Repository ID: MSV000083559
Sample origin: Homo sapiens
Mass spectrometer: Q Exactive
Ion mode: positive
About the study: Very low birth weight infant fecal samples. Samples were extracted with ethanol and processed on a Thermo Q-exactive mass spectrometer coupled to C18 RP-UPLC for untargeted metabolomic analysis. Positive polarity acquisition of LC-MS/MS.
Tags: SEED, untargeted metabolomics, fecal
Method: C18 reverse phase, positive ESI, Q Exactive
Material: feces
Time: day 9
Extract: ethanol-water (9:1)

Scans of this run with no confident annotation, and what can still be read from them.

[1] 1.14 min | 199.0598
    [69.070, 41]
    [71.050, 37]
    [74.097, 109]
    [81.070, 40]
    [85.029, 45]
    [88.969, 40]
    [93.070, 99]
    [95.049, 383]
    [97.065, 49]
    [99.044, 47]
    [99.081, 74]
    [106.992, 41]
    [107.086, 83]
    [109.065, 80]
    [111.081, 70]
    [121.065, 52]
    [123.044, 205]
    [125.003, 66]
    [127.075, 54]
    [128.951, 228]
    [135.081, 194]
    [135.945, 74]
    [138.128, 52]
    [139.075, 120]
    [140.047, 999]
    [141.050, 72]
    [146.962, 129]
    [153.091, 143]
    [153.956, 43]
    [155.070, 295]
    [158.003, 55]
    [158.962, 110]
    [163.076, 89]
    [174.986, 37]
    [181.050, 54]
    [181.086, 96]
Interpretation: Neutral losses: CO2 to 155.070. Fragments: 155.070 C8H11O3+, 95.049 C6H7O+. Tentatively Syringic acid, COc1cc(C(=O)O)cc(OC)c1O or a related isomer (C9H10O5, [M+H]+). (p = 0.53).
Structure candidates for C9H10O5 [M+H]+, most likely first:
- Syringic acid, COc1cc(C(=O)O)cc(OC)c1O 0.27
- 3-Hydroxy-4,5-dimethoxybenzoic acid, COc1cc(C(=O)O)cc(O)c1OC 0.12
- none of these 0.61

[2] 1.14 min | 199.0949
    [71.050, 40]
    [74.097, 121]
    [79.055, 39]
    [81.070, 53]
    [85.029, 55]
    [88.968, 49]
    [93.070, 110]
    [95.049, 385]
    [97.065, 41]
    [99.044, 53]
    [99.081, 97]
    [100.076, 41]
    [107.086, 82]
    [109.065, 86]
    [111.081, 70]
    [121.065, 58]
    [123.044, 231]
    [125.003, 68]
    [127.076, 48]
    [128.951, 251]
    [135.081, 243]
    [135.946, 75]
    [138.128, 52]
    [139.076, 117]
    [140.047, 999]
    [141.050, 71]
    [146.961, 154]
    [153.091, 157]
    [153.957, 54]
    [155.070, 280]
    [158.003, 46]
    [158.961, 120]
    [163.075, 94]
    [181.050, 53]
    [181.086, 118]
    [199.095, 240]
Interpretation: Fragments with one fitting formula: 107.086 C8H11+, 93.070 C7H9+, 85.029 C4H5O2+. Formula: undetermined. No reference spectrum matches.

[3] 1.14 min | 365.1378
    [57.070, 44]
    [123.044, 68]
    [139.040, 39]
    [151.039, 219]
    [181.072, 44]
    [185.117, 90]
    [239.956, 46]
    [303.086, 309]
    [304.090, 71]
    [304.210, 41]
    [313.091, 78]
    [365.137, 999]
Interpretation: Ion formula probably C20H22NaO5+. A better scan would help confirm this.

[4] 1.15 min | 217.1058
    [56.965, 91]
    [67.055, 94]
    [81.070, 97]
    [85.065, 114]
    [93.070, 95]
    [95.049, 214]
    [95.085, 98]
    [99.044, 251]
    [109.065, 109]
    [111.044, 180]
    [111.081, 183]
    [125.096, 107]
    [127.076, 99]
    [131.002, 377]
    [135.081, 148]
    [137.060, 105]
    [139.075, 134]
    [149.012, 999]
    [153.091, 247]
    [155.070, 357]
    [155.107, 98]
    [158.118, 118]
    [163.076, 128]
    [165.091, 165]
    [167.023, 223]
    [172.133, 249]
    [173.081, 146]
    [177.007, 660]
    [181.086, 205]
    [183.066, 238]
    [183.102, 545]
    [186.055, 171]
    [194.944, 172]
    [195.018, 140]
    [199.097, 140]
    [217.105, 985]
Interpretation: Ion formula probably C9H14N4NaO+. A better scan would help confirm this. Much of the strong signal is not assigned to this ion.

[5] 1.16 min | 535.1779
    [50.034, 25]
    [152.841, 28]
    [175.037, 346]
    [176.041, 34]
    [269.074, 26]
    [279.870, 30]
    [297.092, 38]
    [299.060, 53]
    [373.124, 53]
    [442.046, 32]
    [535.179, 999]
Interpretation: Neutral losses: C6H10O5 to 373.124. Ion formula probably C24H32NaO12+. A better scan would help confirm this. (p = 0.72)

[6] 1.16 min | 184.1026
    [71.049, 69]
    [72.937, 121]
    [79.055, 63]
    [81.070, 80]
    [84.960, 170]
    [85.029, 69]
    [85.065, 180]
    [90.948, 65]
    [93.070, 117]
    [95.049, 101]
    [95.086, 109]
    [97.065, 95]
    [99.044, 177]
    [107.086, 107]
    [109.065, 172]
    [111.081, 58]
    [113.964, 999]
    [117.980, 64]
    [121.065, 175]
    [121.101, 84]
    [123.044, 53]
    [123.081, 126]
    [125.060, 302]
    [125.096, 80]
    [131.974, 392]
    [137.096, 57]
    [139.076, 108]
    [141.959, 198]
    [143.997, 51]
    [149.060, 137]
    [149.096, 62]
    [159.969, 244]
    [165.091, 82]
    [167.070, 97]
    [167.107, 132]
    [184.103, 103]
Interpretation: Ion formula probably C6H11N6O+. What was isolated is the M+1 isotope of that ion.

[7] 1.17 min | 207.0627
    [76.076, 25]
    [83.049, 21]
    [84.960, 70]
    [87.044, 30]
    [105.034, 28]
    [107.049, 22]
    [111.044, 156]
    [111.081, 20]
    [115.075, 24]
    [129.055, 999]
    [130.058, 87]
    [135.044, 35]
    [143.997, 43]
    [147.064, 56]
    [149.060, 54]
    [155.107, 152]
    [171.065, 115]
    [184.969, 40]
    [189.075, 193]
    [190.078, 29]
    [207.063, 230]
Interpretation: C9H12NaO4+; most likely C9H12O4 as [M+Na]+. No structure assigned. This ion alone may not settle the call. (p = 0.90)

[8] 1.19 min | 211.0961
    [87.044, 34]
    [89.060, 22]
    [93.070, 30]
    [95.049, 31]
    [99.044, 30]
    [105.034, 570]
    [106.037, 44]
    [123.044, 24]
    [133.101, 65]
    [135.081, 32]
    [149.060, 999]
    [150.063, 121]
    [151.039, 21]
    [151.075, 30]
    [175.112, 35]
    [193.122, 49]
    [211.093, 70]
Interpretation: Assigned ions: 149.060 C9H9O2+, 105.034 C7H5O+. Tentatively 2-(2-Hydroxyethoxy)ethyl benzoate, O=C(OCCOCCO)c1ccccc1 or a related isomer (C11H14O4, [M+H]+). Class: Benzene and substituted derivatives. (p = 0.52).
Structure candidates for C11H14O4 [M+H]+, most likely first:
- 2-(2-Hydroxyethoxy)ethyl benzoate, O=C(OCCOCCO)c1ccccc1 0.43
- none of these 0.57

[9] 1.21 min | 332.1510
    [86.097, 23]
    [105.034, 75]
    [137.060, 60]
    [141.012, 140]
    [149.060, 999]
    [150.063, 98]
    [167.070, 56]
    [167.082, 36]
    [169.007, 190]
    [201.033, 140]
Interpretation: Ion formula probably C18H22NO5+. A better scan would help confirm this. (p = 0.85)

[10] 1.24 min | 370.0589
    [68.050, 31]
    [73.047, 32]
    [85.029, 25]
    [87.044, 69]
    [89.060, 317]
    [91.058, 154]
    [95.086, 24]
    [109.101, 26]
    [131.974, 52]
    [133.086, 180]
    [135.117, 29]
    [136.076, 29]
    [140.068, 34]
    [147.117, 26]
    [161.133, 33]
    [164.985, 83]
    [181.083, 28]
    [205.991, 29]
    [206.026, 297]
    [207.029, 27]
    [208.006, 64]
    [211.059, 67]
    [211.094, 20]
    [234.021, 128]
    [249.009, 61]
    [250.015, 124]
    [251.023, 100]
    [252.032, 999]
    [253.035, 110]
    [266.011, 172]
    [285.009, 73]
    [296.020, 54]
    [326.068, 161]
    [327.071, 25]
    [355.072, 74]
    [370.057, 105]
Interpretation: Likely metal adduct ion. (p = 0.54)

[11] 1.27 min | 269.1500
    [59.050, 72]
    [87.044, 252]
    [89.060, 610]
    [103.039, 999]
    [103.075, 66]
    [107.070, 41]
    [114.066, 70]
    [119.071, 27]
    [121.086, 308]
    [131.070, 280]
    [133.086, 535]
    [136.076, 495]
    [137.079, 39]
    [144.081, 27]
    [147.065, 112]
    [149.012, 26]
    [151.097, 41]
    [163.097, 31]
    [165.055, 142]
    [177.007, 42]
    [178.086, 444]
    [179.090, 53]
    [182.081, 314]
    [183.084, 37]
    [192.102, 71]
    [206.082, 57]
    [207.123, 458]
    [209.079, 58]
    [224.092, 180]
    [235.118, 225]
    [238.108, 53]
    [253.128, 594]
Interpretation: Neutral losses: C2H7N to 224.092, C3H9NO2 to 178.086. [M+NH4]+ of C13H17NO4; best candidate, uncertain: Tyr-C4:0, CCCC(=O)NC(Cc1ccc(O)cc1)C(=O)O. Class: Carboxylic acids and derivatives. A better scan would help confirm this. (p = 0.61).
Structure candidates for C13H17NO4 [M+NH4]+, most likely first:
- Tyr-C4:0, CCCC(=O)NC(Cc1ccc(O)cc1)C(=O)O 0.61
- CCOC(=O)C(Cc1ccc(O)cc1)NC(C)=O 0.08
- none of these 0.31

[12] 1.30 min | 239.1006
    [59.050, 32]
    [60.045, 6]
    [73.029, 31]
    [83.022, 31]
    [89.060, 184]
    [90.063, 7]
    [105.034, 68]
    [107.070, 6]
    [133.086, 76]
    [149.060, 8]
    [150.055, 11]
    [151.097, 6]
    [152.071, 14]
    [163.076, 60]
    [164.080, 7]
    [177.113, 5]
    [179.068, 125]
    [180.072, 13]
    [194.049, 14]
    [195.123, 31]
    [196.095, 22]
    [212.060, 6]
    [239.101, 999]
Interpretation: Neutral losses: HNCO to 196.095. Fragments with one fitting formula: 89.060 C4H9O2+, 73.029 C3H5O2+, 59.050 C3H7O+. Often a marker: 89.060 (polyethylene glycol unit); isomers are possible. Formula: undetermined. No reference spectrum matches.

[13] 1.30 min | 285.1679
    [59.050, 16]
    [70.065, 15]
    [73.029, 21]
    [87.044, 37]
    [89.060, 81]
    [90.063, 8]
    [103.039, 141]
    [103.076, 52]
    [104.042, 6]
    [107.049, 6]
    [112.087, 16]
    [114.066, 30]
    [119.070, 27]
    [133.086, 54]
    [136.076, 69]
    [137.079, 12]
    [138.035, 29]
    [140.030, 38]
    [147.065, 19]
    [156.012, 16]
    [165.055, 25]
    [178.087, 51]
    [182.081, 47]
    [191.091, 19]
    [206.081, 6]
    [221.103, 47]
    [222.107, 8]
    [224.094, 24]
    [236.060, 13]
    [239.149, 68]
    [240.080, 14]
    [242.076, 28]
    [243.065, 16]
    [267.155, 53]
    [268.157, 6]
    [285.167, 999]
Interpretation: Tentative formulas, best first: C11H21N6O3+ (84% of fragment height). If right, neutral C11H20N6O3, [M+H]+. Under C11H21N6O3+: fragments: 136.076 C8H10NO+, 103.039 C4H7O3+. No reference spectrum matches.

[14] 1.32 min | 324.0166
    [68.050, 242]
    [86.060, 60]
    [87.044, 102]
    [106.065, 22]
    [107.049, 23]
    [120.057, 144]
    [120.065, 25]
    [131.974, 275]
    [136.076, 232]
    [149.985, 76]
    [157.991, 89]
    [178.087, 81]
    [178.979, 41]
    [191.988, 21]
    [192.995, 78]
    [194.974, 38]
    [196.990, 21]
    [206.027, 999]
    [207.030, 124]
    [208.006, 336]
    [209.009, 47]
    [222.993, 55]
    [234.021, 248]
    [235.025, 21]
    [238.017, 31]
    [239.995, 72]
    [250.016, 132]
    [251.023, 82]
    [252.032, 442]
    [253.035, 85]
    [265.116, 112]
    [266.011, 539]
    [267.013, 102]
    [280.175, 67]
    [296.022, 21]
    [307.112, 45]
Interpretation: Neutral losses: C2H2O3 to 250.016. Tentative formulas, best first: C13H10NO7S+ (86% of fragment height). If right, neutral C13H9NO7S, [M+H]+. Under C13H10NO7S+: main product ions: 266.011 C11H8NO5S+, 252.032 C11H10NO4S+, 234.021 C11H8NO3S+, 208.006 C9H6NO3S+, 206.027 C10H8NO2S+, 131.974 C3H2NO3S+. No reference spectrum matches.

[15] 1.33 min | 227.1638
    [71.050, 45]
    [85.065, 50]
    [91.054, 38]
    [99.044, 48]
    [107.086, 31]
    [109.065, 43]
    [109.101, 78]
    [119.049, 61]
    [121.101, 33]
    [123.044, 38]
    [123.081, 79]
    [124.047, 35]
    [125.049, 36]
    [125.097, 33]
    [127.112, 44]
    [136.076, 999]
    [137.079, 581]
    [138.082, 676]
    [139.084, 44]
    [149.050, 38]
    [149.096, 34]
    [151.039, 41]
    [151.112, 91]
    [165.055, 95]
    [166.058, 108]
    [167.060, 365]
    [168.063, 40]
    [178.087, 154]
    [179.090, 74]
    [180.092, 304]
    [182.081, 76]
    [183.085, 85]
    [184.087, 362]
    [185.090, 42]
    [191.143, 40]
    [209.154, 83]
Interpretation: Composition C13H23O3+; not identified further. A better scan would help confirm this. Much of the strong signal is not assigned to this ion.

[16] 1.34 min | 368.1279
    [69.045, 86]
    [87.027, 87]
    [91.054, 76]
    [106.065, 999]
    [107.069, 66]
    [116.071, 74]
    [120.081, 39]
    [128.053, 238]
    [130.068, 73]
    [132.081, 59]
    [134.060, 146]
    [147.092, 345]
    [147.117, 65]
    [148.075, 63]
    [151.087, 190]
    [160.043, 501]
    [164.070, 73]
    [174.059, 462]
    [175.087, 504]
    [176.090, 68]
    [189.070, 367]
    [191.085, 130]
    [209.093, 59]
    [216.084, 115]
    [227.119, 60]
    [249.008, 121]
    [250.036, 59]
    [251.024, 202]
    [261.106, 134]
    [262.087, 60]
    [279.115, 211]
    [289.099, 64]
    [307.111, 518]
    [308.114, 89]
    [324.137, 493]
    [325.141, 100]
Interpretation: Neutral losses: CO2 to 324.137. Fragments: 307.111 C15H19N2O3S+, 106.065 C7H8N+. Tentatively CC1(C)SC(C(NC(=O)C(N)c2ccccc2)C(=O)O)NC1C(=O)O or a related isomer (C16H21N3O5S, [M+H]+). Class: Carboxylic acids and derivatives. (p = 0.59).
Structure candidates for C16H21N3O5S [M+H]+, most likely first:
- CC1(C)SC(C(NC(=O)C(N)c2ccccc2)C(=O)O)NC1C(=O)O 0.59
- none of these 0.41
